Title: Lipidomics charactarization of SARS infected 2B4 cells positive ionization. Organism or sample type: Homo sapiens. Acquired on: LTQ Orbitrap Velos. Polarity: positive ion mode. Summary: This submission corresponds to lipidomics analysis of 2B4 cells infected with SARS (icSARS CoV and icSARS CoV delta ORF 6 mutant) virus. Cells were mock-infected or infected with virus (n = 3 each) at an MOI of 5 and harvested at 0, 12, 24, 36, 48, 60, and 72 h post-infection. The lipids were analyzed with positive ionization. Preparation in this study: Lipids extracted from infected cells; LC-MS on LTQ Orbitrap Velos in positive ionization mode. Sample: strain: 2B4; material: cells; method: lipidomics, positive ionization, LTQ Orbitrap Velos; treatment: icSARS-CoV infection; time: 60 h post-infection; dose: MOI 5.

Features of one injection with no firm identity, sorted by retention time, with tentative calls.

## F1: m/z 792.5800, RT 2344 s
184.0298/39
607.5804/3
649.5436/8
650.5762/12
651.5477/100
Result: Best ion formula, uncertain: C46H83NO7P+. This scan alone may not settle the call. (p = 0.64)

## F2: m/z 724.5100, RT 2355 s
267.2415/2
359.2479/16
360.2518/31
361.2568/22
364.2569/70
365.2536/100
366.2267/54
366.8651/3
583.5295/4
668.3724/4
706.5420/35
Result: Formula candidates: C44H70NO7+ 0.08.

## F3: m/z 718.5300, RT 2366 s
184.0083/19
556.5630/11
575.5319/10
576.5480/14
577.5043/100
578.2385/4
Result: Formula candidates: C39H77NO8P+ 0.26.

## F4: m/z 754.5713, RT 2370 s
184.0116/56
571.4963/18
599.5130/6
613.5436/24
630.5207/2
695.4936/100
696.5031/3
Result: Neutral losses: C3H9N to 695.4936. Formula candidates: C43H81NO7P+ 0.18.

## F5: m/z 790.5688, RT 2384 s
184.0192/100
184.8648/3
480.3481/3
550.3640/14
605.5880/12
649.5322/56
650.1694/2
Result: Best ion formula, uncertain: C46H81NO7P+. This scan alone may not settle the call. Much of the strong signal is not assigned to this ion.

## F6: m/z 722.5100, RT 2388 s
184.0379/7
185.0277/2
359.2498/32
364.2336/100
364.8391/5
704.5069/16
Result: Best ion formula, uncertain: C41H73NO7P+. This scan alone may not settle the call.

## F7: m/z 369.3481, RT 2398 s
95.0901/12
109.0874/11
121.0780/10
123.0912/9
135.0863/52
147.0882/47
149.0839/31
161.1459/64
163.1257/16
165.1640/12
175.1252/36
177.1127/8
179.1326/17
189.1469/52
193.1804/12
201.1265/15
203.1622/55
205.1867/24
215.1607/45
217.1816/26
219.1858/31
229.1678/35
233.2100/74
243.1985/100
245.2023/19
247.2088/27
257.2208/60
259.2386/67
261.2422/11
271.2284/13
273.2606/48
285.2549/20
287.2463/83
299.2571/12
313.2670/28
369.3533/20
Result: Best ion formula, uncertain: C27H45+. This scan alone may not settle the call. Much of the strong signal is not assigned to this ion.

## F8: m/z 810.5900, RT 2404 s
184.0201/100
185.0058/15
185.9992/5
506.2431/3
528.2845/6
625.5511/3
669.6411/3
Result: Best ion formula, uncertain: C46H85NO8P+. This scan alone may not settle the call.

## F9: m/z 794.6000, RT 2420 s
184.0209/100
185.0109/22
186.0139/6
611.6331/2
651.5890/5
652.6146/8
653.5993/73
735.5270/12 = C43H76O7P+ (C3H9N lost)
Result: Best ion formula, uncertain: C46H85NO7P+. This scan alone may not settle the call. (p = 0.75)

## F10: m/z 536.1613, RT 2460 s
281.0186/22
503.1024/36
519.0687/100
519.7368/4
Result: Likely siloxane background ion. This scan alone may not settle the call. (p = 0.93)

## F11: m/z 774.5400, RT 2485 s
184.0255/7
385.2728/33
390.2717/100 = C20H41NO4P+
633.5417/5
756.5534/13
Result: Best ion formula, uncertain: C45H77NO7P+. (p = 0.60)

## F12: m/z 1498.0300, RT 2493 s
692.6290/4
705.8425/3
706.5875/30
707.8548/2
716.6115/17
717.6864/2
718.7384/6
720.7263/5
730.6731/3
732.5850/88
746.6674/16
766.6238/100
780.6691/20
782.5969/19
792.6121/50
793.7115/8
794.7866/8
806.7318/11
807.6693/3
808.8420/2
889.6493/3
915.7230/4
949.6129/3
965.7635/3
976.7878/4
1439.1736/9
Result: Best ion formula, uncertain: C83H152NO17P2+. The selected precursor is its M+1 isotope peak.

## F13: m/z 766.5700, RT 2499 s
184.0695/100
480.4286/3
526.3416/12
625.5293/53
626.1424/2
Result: Best ion formula, uncertain: C44H81NO7P+.

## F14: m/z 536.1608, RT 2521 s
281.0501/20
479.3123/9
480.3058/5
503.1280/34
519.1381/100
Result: Likely siloxane background ion. This scan alone may not settle the call. (p = 0.93)

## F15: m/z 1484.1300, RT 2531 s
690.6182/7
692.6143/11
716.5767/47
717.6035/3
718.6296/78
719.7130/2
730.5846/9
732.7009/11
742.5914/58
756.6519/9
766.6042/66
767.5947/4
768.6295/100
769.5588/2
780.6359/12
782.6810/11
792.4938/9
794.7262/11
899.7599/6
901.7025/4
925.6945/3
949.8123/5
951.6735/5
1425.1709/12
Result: Best ion formula, uncertain: C84H161N2O14P2+. Another ion of the same compound would help confirm this. Much of the strong signal is not assigned to this ion.

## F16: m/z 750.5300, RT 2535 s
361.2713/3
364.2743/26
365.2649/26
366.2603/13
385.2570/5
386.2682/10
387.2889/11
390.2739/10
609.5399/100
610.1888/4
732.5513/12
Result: Formula candidates: C39H76NO12+ 0.11.
